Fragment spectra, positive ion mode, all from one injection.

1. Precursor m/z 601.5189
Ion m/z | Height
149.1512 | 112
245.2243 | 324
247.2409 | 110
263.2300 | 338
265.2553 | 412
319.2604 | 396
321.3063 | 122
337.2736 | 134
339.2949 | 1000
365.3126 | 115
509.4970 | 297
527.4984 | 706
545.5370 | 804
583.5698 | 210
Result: Best ion formula, uncertain: C39H69O4+. Much of the strong signal is not assigned to this ion. RT 22.7 min.

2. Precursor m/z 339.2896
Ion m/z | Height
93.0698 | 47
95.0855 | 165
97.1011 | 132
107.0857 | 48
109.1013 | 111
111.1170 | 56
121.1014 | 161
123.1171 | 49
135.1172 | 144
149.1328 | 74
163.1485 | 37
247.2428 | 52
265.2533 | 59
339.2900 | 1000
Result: Ion C21H39O3+, likely [M+H-H2O]+ of C21H40O4; structure open. Estimated probability 0.84. RT 22.8 min.
Annotated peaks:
- 339.2900: C21H39O3+ precursor
- 265.2533: C18H33O+ loss of C3H6O2
- 247.2428: C18H31+ loss of C3H8O3
- 163.1485: C12H19+
- 149.1328: C11H17+
- 135.1172: C10H15+
- 123.1171: C9H15+
- 121.1014: C9H13+
- 111.1170: C8H15+
- 109.1013: C8H13+
- 107.0857: C8H11+
- 97.1011: C7H13+
- 95.0855: C7H11+
- 93.0698: C7H9+

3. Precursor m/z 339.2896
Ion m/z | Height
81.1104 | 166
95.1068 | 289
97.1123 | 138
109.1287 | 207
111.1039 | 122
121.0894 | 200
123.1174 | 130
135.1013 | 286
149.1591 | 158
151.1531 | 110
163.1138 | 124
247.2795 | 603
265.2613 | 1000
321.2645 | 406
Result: Ion formula C21H39O3+; adduct and structure open. This scan alone may not settle the call. Much of the strong signal is not assigned to this ion. RT 22.8 min.

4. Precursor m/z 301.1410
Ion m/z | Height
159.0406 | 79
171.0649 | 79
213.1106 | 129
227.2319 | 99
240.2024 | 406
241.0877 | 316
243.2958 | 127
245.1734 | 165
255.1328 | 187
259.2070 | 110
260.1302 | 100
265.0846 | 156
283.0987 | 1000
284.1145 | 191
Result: Ion formula C16H22NaO4+; adduct and structure open. This ion alone may not settle the call. Much of the strong signal is not assigned to this ion. RT 22.8 min.

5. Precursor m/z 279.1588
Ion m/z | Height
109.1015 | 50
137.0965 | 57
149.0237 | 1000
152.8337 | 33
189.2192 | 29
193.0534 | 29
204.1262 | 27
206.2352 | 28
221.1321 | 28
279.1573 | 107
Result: [M+H]+ of C16H22O4; a weak lead is Dibutyl phthalate, CCCCOC(=O)c1ccccc1C(=O)OCCCC or something close to it. Likely class: Benzene and substituted derivatives. Estimated probability 0.51. RT 22.9 min.
Chance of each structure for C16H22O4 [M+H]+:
- Dibutyl phthalate, CCCCOC(=O)c1ccccc1C(=O)OCCCC 0.51
- Diisobutyl phthalate, CC(C)COC(=O)c1ccccc1C(=O)OCC(C)C 0.07
- MEHP, CCCCC(CC)COC(=O)c1ccccc1C(=O)O 0.05
- none of these 0.37
Annotated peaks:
- 279.1573: C16H23O4+ precursor
- 149.0237: C8H5O3+
- 137.0965: C9H13O+
- 109.1015: C8H13+

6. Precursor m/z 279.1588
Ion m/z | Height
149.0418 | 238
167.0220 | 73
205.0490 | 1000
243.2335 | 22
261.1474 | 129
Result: Ion formula C16H23O4+; adduct and structure open. This scan alone may not settle the call. Much of the strong signal is not assigned to this ion. RT 22.9 min.

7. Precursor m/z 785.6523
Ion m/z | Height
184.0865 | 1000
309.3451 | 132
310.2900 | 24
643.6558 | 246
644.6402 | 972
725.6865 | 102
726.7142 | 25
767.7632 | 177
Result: Probably PE-Cer 43:2;O2, C45H89N2O6P, as [M+H]+. Estimated probability 0.72. RT 22.9 min.

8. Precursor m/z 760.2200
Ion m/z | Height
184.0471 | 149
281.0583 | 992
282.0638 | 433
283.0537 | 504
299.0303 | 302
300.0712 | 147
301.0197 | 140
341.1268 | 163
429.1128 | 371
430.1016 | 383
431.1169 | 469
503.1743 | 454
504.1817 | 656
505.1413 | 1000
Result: Reads as siloxane background ion. This scan alone may not settle the call. Estimated probability 0.93. RT 22.9 min.

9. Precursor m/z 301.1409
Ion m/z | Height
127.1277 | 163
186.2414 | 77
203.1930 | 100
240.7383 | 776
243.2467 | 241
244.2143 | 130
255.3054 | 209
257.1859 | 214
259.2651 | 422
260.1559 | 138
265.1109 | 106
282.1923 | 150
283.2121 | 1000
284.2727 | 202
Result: Ion formula C16H22NaO4+; adduct and structure open. This ion alone may not settle the call. Much of the strong signal is not assigned to this ion. RT 23.0 min.

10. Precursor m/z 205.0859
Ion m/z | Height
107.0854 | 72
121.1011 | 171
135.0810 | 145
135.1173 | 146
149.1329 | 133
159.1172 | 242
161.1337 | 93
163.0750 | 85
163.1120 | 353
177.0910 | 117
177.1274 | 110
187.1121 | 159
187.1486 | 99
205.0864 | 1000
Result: Best ion formula, uncertain: C12H13O3+. This scan alone may not settle the call. RT 23.0 min.

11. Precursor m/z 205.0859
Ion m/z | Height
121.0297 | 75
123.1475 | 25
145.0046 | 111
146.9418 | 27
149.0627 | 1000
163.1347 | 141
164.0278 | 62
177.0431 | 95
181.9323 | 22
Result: Best ion formula, uncertain: C12H13O3+. This scan alone may not settle the call. Much of the strong signal is not assigned to this ion. RT 23.0 min.

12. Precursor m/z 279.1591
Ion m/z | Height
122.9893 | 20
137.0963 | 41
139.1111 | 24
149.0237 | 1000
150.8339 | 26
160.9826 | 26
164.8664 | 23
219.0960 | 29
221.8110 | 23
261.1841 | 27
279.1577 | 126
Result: Ion C16H23O4+, likely [M+H]+ of C16H22O4; structure open. Likely class: Benzene and substituted derivatives. This scan alone may not settle the call. Estimated probability 0.76. RT 23.0 min.
Chance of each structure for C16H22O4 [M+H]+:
- Dibutyl phthalate, CCCCOC(=O)c1ccccc1C(=O)OCCCC 0.29
- Octyl hydrogen phthalate, CCCCCCCCOC(=O)c1ccccc1C(=O)O 0.06
- Diisobutyl phthalate, CC(C)COC(=O)c1ccccc1C(=O)OCC(C)C 0.05
- Butyl isobutyl phthalate, CCCCOC(=O)c1ccccc1C(=O)OCC(C)C 0.03
- none of these 0.57
Annotated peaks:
- 279.1577: C16H23O4+ precursor
- 149.0237: C8H5O3+
- 137.0963: C9H13O+

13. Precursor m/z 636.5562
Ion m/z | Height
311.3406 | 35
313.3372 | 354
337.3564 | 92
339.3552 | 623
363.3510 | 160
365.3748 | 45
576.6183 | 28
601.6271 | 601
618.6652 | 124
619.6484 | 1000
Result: Best ion formula, uncertain: C39H74NO5+. This scan alone may not settle the call. Much of the strong signal is not assigned to this ion. RT 23.0 min.

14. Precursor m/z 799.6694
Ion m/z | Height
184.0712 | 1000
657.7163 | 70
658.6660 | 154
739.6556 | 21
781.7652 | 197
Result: Best ion formula, uncertain: C46H92N2O6P+. RT 23.0 min.

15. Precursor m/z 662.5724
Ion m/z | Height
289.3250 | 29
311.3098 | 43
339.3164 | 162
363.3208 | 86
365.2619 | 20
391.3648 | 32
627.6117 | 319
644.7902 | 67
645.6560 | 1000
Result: Best ion formula, uncertain: C41H76NO5+. This scan alone may not settle the call. Much of the strong signal is not assigned to this ion. RT 23.1 min.

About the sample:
Sample origin: Homo sapiens
MS platform: LTQ Orbitrap Velos
Treatment: mock infection (no virus)
Material: hepatocarcinoma cell line cells
Extract: chloroform/methanol lipid phase (MPLEx)
Method: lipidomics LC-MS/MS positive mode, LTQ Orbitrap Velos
Time: 48 h
Data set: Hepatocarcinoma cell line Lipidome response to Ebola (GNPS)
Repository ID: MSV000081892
